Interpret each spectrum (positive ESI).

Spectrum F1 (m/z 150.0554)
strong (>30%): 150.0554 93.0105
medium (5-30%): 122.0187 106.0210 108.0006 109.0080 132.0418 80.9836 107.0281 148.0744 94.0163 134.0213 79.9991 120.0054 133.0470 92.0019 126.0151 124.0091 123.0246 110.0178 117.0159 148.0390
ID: Best ion formula, uncertain: C8H8NO2+. This spectrum alone may not be enough to confirm it. Much of the strong signal is not assigned to this ion. It comes off at 0.6 min.

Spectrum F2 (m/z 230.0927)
strong (>30%): 215.0675 [C11H9N3O2+•] 230.0927 [precursor] 200.0419
medium (5-30%): 216.0707 172.0420
weak (<5%): 201.0462 214.0597 [C11H8N3O2+] 154.0298 144.0431 186.0619
ID: Best ion formula, uncertain: C12H12N3O2+. Confidence 0.66. It comes off at 0.7 min.

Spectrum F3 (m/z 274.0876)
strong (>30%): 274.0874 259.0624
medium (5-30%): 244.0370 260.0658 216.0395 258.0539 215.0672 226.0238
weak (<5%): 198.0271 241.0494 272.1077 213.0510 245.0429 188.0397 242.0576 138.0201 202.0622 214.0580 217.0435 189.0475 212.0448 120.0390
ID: Formula: undetermined. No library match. It comes off at 0.7 min.

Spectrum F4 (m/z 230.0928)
strong (>30%): 215.0676 [C11H9N3O2+•] 230.0927 [precursor] 200.0421
medium (5-30%): 216.0709 172.0432
weak (<5%): 201.0455 214.0596 144.0430 154.0290 137.0207
ID: Best ion formula, uncertain: C12H12N3O2+. Confidence 0.66. It comes off at 0.7 min.

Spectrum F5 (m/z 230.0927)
strong (>30%): 215.0677 [C11H9N3O2+•] 230.0932 [precursor]
medium (5-30%): 200.0419 216.0708 172.0430
weak (<5%): 201.0464 214.0584 154.0300 182.0278 137.0225
ID: Best ion formula, uncertain: C12H12N3O2+. Confidence 0.66. It comes off at 0.8 min.

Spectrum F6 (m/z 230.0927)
strong (>30%): 215.0677 [C11H9N3O2+•] 230.0927 [precursor] 200.0418
medium (5-30%): 216.0707 172.0442
weak (<5%): 201.0456 214.0594 154.0295 137.0216 144.0433
ID: Best ion formula, uncertain: C12H12N3O2+. Confidence 0.66. It comes off at 0.8 min.

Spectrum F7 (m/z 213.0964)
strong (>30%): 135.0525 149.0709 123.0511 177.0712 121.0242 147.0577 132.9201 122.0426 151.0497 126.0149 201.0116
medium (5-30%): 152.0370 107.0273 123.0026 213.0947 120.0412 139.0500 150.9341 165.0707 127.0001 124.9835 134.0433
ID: Fragments with one fitting formula: 139.0500 C6H7N2O2+. Formula: undetermined. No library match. It comes off at 0.8 min.

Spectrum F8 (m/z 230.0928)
strong (>30%): 215.0675 [C11H9N3O2+•] 230.0928 [precursor] 200.0419
medium (5-30%): 216.0708 172.0435
weak (<5%): 201.0461 214.0598 154.0303 182.0279
ID: Best ion formula, uncertain: C12H12N3O2+. Confidence 0.66. It comes off at 0.9 min.

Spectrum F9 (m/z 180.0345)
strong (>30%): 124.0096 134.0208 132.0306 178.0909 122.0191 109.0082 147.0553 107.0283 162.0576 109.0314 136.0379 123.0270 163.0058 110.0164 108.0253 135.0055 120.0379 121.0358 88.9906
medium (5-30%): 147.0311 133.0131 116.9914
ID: Losses from the precursor: CH4S to 132.0306. Formula: undetermined. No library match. It comes off at 0.9 min.

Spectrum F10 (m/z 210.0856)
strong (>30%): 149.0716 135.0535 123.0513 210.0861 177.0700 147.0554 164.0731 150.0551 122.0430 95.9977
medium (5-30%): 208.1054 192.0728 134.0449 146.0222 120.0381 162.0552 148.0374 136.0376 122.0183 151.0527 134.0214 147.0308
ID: Losses from the precursor: C2H5NO2 to 135.0535. Formula: undetermined. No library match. It comes off at 1.1 min.

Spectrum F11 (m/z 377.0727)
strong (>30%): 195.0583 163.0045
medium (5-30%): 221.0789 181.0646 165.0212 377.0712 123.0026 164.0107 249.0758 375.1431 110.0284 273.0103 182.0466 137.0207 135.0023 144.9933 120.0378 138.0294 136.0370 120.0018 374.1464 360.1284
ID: Fragments with one fitting formula: 138.0294 C5H4N3O2+. Formula: undetermined. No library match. It comes off at 1.2 min.

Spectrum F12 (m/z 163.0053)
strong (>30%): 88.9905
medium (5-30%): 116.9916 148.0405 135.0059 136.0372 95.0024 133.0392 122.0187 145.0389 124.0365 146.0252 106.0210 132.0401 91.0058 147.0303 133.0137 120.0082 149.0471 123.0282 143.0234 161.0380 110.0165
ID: Likely metal adduct ion. Confidence 0.54. It comes off at 1.2 min.

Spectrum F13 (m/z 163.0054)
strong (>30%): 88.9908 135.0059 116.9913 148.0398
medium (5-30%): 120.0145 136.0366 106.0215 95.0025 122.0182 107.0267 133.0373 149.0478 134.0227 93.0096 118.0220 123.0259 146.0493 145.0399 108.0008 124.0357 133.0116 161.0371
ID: Likely metal adduct ion. Confidence 0.54. It comes off at 1.2 min.

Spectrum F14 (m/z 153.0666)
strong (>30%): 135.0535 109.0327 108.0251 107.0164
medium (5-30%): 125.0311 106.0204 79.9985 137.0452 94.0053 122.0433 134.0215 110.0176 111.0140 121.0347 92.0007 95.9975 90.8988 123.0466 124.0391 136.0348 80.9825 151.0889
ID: Best ion formula, uncertain: C7H9N2O2+. This spectrum alone may not be enough to confirm it. Much of the strong signal is not assigned to this ion. It comes off at 1.4 min.

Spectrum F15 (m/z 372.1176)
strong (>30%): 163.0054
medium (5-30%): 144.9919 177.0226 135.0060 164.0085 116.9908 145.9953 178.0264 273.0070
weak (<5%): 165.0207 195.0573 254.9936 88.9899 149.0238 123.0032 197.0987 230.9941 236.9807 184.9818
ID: Formula candidates: C16H20F2N3O3S+ (87% of fragment height). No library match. It comes off at 1.7 min.

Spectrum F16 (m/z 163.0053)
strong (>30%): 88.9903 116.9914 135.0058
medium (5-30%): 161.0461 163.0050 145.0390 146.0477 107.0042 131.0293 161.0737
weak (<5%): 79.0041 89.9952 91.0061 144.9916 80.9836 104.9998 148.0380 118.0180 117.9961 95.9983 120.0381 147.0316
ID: Likely metal adduct ion. Confidence 0.52. It comes off at 1.8 min.

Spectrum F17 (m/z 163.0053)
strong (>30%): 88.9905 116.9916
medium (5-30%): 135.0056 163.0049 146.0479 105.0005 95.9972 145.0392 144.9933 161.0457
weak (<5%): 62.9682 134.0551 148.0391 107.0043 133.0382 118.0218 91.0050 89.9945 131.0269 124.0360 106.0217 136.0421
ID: Likely metal adduct ion. Confidence 0.52. It comes off at 1.8 min.

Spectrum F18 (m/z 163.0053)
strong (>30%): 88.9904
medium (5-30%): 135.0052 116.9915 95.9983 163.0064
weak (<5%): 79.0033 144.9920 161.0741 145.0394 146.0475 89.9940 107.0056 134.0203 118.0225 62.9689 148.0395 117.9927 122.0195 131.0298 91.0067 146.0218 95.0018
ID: Likely metal adduct ion. Confidence 0.52. It comes off at 1.9 min.

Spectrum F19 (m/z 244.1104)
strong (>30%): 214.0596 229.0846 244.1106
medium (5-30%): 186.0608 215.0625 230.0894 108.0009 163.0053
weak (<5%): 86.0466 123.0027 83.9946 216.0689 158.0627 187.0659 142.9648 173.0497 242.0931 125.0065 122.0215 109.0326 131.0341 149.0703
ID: Formula candidates: C13H14N3O2+ (45% of fragment height). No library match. It comes off at 2.0 min.

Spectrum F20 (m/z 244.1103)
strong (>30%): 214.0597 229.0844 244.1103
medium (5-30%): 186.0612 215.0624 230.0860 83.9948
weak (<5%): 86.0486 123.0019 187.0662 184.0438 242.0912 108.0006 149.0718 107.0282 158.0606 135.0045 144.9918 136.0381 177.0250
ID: Formula candidates: C13H14N3O2+ (47% of fragment height). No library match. It comes off at 2.0 min.

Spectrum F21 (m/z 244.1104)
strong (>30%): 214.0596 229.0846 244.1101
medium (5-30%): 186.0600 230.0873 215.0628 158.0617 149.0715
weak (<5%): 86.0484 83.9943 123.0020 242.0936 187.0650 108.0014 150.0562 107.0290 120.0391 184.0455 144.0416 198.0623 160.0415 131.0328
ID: Formula candidates: C13H14N3O2+ (43% of fragment height). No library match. It comes off at 2.1 min.

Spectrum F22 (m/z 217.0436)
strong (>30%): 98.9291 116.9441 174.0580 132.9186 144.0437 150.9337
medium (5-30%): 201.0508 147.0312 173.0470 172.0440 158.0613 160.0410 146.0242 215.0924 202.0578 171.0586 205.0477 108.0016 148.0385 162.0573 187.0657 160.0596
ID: Likely inorganic or metal-containing ion. This scan alone may not settle the call. Confidence 0.78. It comes off at 2.1 min.

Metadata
Source: Pseudomonas fluorescens
Acquired on: impact HD
Material: ground coffee culture extract
Extract: 50% methanol in water
Time: day 4
Dataset: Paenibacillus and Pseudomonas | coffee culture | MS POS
